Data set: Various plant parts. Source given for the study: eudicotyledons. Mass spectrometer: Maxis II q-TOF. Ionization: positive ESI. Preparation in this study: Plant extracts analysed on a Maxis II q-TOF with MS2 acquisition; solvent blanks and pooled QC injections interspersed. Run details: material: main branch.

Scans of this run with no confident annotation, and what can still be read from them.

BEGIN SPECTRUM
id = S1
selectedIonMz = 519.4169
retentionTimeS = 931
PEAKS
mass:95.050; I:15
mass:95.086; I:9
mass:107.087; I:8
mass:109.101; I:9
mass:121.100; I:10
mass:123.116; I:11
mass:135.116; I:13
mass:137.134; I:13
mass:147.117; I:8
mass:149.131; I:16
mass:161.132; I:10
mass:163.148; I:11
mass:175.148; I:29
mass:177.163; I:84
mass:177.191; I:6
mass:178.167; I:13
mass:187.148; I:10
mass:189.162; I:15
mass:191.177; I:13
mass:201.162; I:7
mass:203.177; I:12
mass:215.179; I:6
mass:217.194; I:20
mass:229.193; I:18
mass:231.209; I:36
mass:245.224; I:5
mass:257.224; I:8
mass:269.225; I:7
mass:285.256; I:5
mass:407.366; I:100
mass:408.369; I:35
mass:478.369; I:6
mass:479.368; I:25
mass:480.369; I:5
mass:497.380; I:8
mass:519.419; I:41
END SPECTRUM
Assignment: Tentative composition C31H55N2O4+. Another ion of the same compound would help confirm this.
Peak formulas, by exact mass: 95.050 C6H7O+; 95.086 C7H11+; 107.087 C8H11+; 109.101 C8H13+; 121.100 C9H13+; 123.116 C9H15+; 135.116 C10H15+; 137.134 C10H17+; 147.117 C11H15+; 149.131 C11H17+; 161.132 C12H17+; 163.148 C12H19+; 175.148 C13H19+; 177.163 C13H21+; 187.148 C14H19+; 189.162 C14H21+; 191.177 C14H23+; 201.162 C15H21+; 215.179 C16H23+; 217.194 C16H25+; 231.209 C17H27+; 519.419 C31H55N2O4+ precursor

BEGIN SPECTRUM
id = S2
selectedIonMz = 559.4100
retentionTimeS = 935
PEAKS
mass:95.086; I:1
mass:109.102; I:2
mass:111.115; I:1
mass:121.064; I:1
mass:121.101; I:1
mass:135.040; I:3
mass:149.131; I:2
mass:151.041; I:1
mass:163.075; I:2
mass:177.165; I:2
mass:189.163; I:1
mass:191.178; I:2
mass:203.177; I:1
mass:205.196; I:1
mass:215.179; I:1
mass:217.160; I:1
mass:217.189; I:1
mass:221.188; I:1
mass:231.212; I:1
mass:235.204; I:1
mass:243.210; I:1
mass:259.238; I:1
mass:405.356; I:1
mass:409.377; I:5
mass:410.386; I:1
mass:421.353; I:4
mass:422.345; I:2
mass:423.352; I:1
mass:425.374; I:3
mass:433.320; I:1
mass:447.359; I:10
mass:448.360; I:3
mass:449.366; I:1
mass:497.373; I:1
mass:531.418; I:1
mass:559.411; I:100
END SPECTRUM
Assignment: Neutral losses: CO to 531.418. Fragments with one fitting formula: 111.115 C8H15+, 109.102 C8H13+. Tentative formulas, best first: C33H55N2O5+ (score 0.16, explains 100%). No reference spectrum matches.

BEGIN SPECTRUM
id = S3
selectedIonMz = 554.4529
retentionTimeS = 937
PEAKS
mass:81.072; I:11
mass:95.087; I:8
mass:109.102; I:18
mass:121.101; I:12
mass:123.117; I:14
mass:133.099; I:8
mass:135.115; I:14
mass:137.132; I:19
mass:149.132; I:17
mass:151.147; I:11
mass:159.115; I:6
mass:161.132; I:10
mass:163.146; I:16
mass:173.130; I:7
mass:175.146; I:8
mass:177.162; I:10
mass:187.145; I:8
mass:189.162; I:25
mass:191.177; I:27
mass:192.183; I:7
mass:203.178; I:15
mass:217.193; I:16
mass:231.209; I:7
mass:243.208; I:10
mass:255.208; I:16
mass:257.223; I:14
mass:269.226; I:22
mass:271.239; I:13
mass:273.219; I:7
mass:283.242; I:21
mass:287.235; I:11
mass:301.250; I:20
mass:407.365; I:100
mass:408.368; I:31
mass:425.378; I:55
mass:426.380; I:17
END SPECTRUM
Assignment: Fragments with one fitting formula: 109.102 C8H13+, 95.087 C7H11+. Tentative formulas, best first: C31H60N3O5+ (score 0.13, explains 100%). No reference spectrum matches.

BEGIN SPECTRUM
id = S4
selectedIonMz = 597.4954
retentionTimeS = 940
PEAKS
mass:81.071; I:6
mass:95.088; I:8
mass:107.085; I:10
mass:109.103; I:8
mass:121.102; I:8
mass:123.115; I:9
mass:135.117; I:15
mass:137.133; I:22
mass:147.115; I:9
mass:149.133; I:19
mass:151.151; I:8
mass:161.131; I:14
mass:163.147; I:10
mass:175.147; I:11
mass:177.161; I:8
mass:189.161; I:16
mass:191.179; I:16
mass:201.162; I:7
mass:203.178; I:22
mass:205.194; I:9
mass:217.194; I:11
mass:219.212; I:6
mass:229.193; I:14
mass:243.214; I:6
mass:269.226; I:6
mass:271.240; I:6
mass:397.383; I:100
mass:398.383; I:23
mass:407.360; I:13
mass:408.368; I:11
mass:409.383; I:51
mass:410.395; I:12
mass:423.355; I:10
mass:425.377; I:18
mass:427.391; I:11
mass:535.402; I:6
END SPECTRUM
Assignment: Fragments with one fitting formula: 121.102 C9H13+, 109.103 C8H13+, 81.071 C6H9+. Tentative formulas, best first: C38H65N2O3+ (score 0.09, explains 100%). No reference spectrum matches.

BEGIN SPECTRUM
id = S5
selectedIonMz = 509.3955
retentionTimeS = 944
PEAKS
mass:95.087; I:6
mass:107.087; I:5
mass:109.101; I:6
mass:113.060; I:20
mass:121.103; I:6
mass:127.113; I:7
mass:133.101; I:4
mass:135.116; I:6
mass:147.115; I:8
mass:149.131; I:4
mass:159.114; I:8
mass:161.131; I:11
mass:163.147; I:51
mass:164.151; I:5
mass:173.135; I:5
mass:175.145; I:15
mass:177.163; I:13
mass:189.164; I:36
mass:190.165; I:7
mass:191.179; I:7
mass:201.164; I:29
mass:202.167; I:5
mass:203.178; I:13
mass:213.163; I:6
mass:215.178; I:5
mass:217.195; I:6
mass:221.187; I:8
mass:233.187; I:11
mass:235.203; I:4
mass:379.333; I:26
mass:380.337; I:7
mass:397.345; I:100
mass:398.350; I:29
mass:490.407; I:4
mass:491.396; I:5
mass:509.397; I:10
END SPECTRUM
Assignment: Fragments with one fitting formula: 127.113 C8H15O+, 121.103 C9H13+, 95.087 C7H11+. Tentative formulas, best first: C29H53N2O5+ (score 0.24, explains 100%). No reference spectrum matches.

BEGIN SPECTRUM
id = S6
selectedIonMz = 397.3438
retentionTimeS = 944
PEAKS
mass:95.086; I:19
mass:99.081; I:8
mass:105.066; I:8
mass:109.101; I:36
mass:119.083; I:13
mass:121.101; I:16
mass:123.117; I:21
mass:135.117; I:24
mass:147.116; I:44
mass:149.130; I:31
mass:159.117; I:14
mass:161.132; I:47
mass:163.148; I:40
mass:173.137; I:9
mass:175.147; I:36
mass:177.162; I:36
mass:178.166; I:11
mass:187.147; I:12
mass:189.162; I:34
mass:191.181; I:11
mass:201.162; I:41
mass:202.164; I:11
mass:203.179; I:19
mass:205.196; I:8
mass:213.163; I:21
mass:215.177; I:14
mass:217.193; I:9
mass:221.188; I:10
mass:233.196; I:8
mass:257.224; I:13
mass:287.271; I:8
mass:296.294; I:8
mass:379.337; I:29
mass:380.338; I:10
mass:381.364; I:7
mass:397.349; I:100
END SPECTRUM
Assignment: Tentative composition C28H45O+.
Peak formulas, by exact mass: 95.086 C7H11+; 99.081 C6H11O+; 109.101 C8H13+; 119.083 C9H11+; 121.101 C9H13+; 123.117 C9H15+; 135.117 C10H15+; 147.116 C11H15+; 149.130 C11H17+; 159.117 C12H15+; 161.132 C12H17+; 163.148 C12H19+; 175.147 C13H19+; 177.162 C13H21+; 187.147 C14H19+; 189.162 C14H21+; 201.162 C15H21+; 203.179 C15H23+; 205.196 C15H25+; 213.163 C16H21+; 215.177 C16H23+; 217.193 C16H25+; 221.188 C15H25O+; 257.224 C19H29+; 287.271 C21H35+; 379.337 C28H43+ (H2O lost); 397.349 C28H45O+ precursor

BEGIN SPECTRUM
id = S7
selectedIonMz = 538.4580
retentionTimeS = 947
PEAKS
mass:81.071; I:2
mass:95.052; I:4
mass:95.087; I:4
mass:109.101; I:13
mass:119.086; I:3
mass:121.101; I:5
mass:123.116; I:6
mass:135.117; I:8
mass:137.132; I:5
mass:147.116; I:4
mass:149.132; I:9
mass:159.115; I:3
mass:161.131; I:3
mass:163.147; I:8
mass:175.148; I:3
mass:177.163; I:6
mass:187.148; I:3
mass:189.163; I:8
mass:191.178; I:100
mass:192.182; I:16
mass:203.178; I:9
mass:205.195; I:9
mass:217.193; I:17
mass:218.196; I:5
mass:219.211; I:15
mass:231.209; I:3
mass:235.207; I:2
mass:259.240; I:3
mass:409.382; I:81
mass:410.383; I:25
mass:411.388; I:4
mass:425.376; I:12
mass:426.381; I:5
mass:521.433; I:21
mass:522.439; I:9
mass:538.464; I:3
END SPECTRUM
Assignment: Neutral losses: NH3 to 521.433. Tentative formulas, best first: C31H60N3O4+ (score 0.73, explains 95%). If C31H60N3O4+: fragments: 521.433 C31H57N2O4+, 219.211 C16H27+, 217.193 C16H25+, 205.195 C15H25+, 203.178 C15H23+, 191.178 C14H23+, 189.163 C14H21+, 177.163 C13H21+, 163.147 C12H19+, 149.132 C11H17+, 147.116 C11H15+, 137.132 C10H17+, 135.117 C10H15+, 123.116 C9H15+, 121.101 C9H13+, 109.101 C8H13+. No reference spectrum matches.

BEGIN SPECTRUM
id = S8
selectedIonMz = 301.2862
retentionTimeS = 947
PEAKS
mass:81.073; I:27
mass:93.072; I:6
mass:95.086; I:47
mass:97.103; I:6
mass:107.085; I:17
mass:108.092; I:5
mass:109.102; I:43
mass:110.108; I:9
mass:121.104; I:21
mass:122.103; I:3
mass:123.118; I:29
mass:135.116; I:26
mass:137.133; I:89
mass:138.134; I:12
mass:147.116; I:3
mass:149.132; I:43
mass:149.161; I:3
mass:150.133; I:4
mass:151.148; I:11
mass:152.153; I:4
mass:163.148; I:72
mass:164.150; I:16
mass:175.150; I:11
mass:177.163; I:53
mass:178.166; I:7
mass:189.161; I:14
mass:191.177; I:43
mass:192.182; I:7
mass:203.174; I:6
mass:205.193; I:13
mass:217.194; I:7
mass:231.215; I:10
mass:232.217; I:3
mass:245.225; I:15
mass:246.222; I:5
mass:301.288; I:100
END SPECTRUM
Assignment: Tentative composition C22H37+.
Peak formulas, by exact mass: 93.072 C7H9+; 95.086 C7H11+; 107.085 C8H11+; 109.102 C8H13+; 123.118 C9H15+; 135.116 C10H15+; 137.133 C10H17+; 149.132 C11H17+; 151.148 C11H19+; 163.148 C12H19+; 177.163 C13H21+; 191.177 C14H23+; 205.193 C15H25+ (C7H12 lost); 217.194 C16H25+ (C6H12 lost); 245.225 C18H29+ (C4H8 lost); 301.288 C22H37+ precursor

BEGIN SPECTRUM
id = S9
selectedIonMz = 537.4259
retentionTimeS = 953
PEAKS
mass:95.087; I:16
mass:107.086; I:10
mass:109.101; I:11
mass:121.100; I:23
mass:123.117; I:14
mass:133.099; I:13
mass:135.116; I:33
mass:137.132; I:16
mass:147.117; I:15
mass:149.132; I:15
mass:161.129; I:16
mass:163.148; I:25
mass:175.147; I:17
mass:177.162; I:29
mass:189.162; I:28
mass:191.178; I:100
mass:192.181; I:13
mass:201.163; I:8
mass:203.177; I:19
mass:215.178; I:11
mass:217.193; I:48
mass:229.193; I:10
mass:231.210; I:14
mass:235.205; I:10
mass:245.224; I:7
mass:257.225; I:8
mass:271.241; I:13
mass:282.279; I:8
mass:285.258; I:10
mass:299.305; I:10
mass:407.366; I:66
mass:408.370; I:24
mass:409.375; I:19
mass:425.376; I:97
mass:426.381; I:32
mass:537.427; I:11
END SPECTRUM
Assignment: Fragments with one fitting formula: 107.086 C8H11+, 95.087 C7H11+. Tentative formulas, best first: C31H57N2O5+ (score 0.23, explains 100%). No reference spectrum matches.

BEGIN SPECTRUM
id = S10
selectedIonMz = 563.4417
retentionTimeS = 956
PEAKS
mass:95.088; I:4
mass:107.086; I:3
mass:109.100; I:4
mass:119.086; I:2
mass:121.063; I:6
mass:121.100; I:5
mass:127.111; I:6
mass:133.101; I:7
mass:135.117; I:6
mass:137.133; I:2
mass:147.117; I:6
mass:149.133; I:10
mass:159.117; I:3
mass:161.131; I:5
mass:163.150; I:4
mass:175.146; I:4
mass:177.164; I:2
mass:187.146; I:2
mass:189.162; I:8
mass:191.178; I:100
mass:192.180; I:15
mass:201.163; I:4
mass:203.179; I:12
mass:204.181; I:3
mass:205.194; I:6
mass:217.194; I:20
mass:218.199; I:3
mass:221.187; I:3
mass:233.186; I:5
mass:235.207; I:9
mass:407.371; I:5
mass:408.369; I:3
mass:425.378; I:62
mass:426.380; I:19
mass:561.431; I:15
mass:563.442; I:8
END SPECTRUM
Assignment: Tentative formulas, best first: C33H59N2O5+ (score 0.24, explains 95%). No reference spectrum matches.

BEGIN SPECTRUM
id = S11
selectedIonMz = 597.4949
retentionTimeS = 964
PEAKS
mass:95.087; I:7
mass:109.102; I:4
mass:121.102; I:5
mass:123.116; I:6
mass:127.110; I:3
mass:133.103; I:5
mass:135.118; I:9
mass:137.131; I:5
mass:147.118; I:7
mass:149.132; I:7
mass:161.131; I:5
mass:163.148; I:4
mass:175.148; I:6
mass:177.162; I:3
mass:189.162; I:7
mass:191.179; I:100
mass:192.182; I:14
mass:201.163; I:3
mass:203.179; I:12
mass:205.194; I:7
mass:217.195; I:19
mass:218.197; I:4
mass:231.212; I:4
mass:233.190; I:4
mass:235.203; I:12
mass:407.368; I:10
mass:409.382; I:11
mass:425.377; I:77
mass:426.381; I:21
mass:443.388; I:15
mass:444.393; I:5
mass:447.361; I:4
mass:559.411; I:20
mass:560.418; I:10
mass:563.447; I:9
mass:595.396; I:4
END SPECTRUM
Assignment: Fragments with one fitting formula: 135.118 C10H15+, 121.102 C9H13+, 95.087 C7H11+. No formula scored well. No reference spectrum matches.

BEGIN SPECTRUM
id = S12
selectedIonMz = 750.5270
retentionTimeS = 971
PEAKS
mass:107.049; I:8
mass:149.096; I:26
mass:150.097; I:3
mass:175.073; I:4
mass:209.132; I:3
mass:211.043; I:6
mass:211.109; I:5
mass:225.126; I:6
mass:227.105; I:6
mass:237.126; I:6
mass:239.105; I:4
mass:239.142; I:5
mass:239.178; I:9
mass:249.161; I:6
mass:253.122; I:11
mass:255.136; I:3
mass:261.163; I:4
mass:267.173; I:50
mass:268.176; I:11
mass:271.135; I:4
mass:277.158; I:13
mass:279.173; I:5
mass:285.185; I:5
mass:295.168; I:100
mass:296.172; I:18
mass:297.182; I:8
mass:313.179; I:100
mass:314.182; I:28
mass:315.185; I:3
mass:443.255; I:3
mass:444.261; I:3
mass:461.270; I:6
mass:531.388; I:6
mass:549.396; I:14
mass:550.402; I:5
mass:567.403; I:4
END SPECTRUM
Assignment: Tentative formulas, best first: C39H77NO10P+ (score 0.21, explains 100%). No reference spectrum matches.

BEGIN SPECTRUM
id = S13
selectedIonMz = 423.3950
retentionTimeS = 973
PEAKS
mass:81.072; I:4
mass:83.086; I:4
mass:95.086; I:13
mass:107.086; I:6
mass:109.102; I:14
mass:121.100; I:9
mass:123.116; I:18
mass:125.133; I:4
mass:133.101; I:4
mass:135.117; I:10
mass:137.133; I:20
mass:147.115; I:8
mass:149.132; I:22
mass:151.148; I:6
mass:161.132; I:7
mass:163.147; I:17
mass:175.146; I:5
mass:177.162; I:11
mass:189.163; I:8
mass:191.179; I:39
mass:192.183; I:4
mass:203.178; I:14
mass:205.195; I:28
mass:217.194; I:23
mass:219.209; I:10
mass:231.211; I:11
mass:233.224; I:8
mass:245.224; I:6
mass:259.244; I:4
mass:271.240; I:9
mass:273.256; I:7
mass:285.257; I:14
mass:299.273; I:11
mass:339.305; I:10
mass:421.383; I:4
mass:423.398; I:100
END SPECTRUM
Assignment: Tentative composition C31H51+. A better scan would help confirm this.
Peak formulas, by exact mass: 83.086 C6H11+; 95.086 C7H11+; 107.086 C8H11+; 109.102 C8H13+; 121.100 C9H13+; 123.116 C9H15+; 125.133 C9H17+; 133.101 C10H13+; 135.117 C10H15+; 137.133 C10H17+; 147.115 C11H15+; 149.132 C11H17+; 151.148 C11H19+; 161.132 C12H17+; 163.147 C12H19+; 175.146 C13H19+; 177.162 C13H21+; 189.163 C14H21+; 191.179 C14H23+; 203.178 C15H23+; 205.195 C15H25+; 217.194 C16H25+; 219.209 C16H27+; 231.211 C17H27+; 233.224 C17H29+; 245.224 C18H29+; 259.244 C19H31+; 271.240 C20H31+; 273.256 C20H33+; 285.257 C21H33+; 299.273 C22H35+; 339.305 C25H39+ (C6H12 lost); 423.398 C31H51+ precursor

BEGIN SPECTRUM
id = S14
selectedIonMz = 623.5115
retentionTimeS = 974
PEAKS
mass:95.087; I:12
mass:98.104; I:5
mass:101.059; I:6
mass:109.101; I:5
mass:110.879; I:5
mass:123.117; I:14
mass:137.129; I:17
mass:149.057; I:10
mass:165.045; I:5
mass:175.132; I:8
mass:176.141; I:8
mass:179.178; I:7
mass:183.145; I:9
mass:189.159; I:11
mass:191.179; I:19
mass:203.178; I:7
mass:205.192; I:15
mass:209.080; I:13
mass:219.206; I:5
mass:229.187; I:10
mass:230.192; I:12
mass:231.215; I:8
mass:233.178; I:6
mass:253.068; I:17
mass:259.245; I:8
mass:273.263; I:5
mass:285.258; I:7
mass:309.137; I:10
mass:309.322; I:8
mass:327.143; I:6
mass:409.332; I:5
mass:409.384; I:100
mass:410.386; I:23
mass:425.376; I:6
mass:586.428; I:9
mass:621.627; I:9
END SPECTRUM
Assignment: Fragments with one fitting formula: 123.117 C9H15+, 95.087 C7H11+. No formula scored well. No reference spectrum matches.

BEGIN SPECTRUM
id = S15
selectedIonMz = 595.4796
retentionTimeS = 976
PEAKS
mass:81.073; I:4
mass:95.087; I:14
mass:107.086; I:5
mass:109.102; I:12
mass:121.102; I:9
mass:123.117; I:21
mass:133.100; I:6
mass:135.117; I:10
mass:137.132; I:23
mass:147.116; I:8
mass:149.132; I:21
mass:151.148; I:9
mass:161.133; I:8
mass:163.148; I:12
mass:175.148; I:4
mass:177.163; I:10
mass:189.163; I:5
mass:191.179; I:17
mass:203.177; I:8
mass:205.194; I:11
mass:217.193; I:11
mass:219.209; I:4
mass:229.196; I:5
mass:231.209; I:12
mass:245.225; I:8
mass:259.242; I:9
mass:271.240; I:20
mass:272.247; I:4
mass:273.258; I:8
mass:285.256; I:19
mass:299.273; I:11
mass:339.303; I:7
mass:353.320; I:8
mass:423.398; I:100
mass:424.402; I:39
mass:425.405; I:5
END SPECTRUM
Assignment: Fragments with one fitting formula: 135.117 C10H15+, 123.117 C9H15+, 121.102 C9H13+, 109.102 C8H13+, 107.086 C8H11+, 95.087 C7H11+. No formula scored well. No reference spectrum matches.

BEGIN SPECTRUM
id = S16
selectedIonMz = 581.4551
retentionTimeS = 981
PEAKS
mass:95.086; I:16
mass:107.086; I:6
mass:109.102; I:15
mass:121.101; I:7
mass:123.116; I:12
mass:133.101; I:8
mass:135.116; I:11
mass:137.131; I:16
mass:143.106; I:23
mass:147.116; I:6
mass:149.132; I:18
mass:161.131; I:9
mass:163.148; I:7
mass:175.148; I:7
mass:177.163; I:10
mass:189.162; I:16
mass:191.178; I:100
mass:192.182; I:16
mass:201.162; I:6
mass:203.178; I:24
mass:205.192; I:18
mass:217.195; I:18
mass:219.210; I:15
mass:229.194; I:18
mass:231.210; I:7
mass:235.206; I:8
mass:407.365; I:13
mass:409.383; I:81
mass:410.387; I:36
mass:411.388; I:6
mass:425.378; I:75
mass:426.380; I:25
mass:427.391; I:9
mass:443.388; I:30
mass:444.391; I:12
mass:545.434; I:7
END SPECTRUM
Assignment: Tentative composition C36H62NaO4+. Another ion of the same compound would help confirm this.
Peak formulas, by exact mass: 95.086 C7H11+; 107.086 C8H11+; 109.102 C8H13+; 121.101 C9H13+; 123.116 C9H15+; 133.101 C10H13+; 135.116 C10H15+; 143.106 C8H15O2+; 147.116 C11H15+; 149.132 C11H17+; 163.148 C12H19+; 175.148 C13H19+; 217.195 C16H25+; 235.206 C16H27O+
